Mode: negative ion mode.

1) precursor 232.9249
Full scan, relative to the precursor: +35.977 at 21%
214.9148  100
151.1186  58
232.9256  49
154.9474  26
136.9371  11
Likely inorganic or metal-containing ion. Retention time: 14.7 min. CE 77.

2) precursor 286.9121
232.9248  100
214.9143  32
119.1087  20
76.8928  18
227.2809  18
Likely inorganic or metal-containing ion. Retention time: 14.9 min. CE 77.

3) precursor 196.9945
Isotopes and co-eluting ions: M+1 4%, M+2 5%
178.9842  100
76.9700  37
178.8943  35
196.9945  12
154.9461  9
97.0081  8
Likely inorganic or metal-containing ion. Retention time: 14.8 min. CE 77.

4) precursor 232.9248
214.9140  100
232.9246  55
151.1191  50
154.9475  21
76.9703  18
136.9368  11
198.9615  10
Likely inorganic or metal-containing ion. The spectrum may be mixed. Retention time: 14.9 min. CE 77.

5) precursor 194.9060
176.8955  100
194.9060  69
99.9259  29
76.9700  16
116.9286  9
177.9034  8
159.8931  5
Likely inorganic or metal-containing ion. Retention time: 14.8 min. CE 77.

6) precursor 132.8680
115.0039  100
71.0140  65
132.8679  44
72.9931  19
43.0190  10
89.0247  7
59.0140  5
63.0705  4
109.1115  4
Unassigned. The spectrum may be mixed. Retention time: 14.9 min. CE 77.

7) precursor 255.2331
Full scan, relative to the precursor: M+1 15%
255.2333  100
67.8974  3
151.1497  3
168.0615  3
Ion formula C16H31O2-; adduct and structure open. May be an in-source fragment. Retention time: 14.8 min. CE 77.

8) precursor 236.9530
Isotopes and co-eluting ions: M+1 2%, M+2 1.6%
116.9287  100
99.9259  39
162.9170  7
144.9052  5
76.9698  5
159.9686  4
Likely metal adduct ion. Retention time: 14.8 min. CE 77.

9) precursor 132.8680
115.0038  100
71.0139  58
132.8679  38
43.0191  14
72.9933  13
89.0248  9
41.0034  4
Unassigned. The spectrum may be mixed. Retention time: 14.7 min. CE 77.

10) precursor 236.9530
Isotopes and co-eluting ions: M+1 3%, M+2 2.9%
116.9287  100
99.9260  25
Likely inorganic or metal-containing ion. A better scan would help confirm this. Retention time: 14.8 min. CE 77.

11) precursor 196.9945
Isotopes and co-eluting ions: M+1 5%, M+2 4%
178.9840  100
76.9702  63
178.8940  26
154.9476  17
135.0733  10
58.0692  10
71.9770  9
Likely inorganic or metal-containing ion. Retention time: 14.9 min. CE 77.

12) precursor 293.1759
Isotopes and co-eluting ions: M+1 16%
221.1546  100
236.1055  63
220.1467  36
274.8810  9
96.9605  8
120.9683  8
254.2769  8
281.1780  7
Candidate ion formulas, none certain: C17H25O4- (63% of fragment height). Retention time: 14.8 min. CE 77.

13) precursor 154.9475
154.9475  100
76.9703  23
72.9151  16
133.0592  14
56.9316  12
Best ion formula, uncertain: C2H3O4S2-. The spectrum may be mixed. Retention time: 14.9 min. CE 77.

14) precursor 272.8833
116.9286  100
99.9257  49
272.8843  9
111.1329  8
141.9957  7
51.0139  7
Likely inorganic or metal-containing ion. Retention time: 14.8 min. CE 77.

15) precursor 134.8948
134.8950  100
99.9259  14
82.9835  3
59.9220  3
Likely inorganic or metal-containing ion. A better scan would help confirm this. Retention time: 14.9 min. CE 77.

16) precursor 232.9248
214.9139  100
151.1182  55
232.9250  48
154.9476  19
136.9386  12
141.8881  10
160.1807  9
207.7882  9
Likely inorganic or metal-containing ion. The spectrum may be mixed. Retention time: 14.8 min. CE 77.

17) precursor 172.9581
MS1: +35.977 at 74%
154.9476  100 [C2H3O4S2- loss of H2O]
76.9701  30 [CHO2S- loss of CH4O3S]
136.9371  6 [C2HO3S2- loss of 2 H2O]
131.0832  5
Best ion formula, uncertain: C2H5O5S2-. A better scan would help confirm this. Retention time: 14.7 min. CE 77.

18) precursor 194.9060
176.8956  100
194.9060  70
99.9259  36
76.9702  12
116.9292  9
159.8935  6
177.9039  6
Likely inorganic or metal-containing ion. Retention time: 14.8 min. CE 77.

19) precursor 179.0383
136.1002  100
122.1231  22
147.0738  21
Best ion formula, uncertain: C6H11O4S-. This ion alone may not settle the call. Some main peaks are unassigned, so the spectrum may be mixed. The spectrum may be mixed. Retention time: 14.9 min. CE 77.

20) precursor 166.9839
166.9844  100 [precursor]
148.9734  88 [C4H5O2S2- loss of H2O]
76.9702  49 [CHO2S- loss of C3H6OS]
105.9293  25
Best ion formula, uncertain: C4H7O3S2-. Retention time: 14.8 min. CE 77.
Chance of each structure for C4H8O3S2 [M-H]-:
  2,3-bis(sulfanyl)oxolane-2,4-diol, OC1COC(O)(S)C1S 0.10
  not listed 0.90

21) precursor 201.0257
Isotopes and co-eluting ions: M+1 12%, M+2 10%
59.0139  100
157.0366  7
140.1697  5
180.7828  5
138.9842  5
Candidate ion formulas, none certain: C5H5N4O5- (66% of fragment height). Retention time: 14.8 min. CE 77.

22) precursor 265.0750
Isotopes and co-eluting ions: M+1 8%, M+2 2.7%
59.0140  100 [C2H3O2-]
218.9944  36
95.9428  33
94.9988  30 [CH3O5- loss of C9H14OS]
Best ion formula, uncertain: C10H17O6S-. Retention time: 14.8 min. CE 77.

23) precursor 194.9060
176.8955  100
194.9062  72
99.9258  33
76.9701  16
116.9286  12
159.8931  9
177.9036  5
Likely inorganic or metal-containing ion. Retention time: 14.9 min. CE 77.

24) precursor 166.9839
148.9735  100 [C4H5O2S2- loss of H2O]
166.9841  83 [precursor]
76.9703  58 [CHO2S- loss of C3H6OS]
59.0140  31 [C2H3O2- loss of C2H4OS2]
Likely formula C4H8O3S2 ([M-H]-, ion C4H7O3S2-). Retention time: 14.9 min. CE 77.
Chance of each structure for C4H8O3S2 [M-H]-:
  3-sulfanyl-4-sulfinylbutane-1,2-diol, O=S=CC(S)C(O)CO 0.15
  4-Hydroxy-5-(hydroxymethyl)-1,2-dithiolane 1-oxide, [O-][S+]1SCC(O)C1CO 0.04
  not listed 0.81

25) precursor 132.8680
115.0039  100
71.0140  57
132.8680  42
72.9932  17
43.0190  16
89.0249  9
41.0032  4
No annotation. The spectrum may be mixed. Retention time: 14.8 min. CE 77.

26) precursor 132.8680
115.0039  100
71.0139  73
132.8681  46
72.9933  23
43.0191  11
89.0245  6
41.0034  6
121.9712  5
Unassigned. The spectrum may be mixed. Retention time: 14.9 min. CE 77.

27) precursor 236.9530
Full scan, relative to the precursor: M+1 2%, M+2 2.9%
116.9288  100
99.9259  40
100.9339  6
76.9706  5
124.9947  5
Likely inorganic or metal-containing ion. A better scan would help confirm this. Retention time: 14.9 min. CE 77.

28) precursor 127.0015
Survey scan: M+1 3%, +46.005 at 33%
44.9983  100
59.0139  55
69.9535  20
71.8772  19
Probably not a sample metabolite as such: salt cluster ion, C3H4O4Na-. Retention time: 14.8 min. CE 77.

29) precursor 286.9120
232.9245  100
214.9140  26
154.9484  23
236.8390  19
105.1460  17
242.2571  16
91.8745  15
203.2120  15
Likely inorganic or metal-containing ion. A better scan would help confirm this. Retention time: 14.8 min. CE 77.

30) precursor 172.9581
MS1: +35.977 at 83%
154.9476  100 [C2H3O4S2- loss of H2O]
76.9702  30 [CHO2S- loss of CH4O3S]
172.9578  5 [precursor]
Best ion formula, uncertain: C2H5O5S2-. A better scan would help confirm this. Retention time: 14.9 min. CE 77.

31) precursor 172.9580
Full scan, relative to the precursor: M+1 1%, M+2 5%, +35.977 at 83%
154.9476  100 [C2H3O4S2- loss of H2O]
76.9702  29 [CHO2S- loss of CH4O3S]
172.9588  4 [precursor]
Best ion formula, uncertain: C2H5O5S2-. A better scan would help confirm this. Retention time: 14.9 min. CE 77.

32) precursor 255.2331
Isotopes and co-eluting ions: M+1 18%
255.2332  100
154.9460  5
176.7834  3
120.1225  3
Best ion formula, uncertain: C16H31O2-. May be an in-source fragment. Retention time: 14.8 min. CE 77.

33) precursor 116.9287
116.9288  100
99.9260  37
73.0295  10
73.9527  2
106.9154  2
Likely inorganic or metal-containing ion. Retention time: 14.7 min. CE 77.

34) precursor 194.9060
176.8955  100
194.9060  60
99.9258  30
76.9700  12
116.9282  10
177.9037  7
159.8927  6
Likely inorganic or metal-containing ion. Retention time: 14.9 min. CE 77.

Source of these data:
Organism: Escherichia coli
MS platform: Thermo Orbitrap Exploris 240
Preparation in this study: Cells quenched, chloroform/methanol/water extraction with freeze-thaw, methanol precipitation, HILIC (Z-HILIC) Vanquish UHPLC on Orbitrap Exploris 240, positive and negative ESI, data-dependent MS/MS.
Run details: strain: clinical isolate; material: bacterial cell pellet; time: 2 h; dose: 4x MIC; timepoint: 2h
Project: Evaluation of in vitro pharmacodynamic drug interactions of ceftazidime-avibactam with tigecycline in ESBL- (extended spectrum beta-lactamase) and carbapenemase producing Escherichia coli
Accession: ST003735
